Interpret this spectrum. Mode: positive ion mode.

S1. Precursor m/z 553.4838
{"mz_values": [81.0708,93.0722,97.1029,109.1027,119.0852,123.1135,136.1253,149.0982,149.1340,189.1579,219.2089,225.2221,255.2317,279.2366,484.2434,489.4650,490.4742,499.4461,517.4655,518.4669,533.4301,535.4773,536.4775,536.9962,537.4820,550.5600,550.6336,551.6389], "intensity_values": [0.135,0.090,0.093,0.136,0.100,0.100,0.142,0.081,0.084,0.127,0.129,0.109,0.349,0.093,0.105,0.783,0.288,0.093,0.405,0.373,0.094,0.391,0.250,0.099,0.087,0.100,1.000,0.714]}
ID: Tentative composition C34H65O5+. Observed at 12.6 min.

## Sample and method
Species: Homo sapiens
Mass spectrometer: maXis 4G
Preparation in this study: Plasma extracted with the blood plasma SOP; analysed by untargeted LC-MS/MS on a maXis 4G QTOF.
Material: blood plasma
Clinical group: healthy
Title: Nobel twin study blood plasma
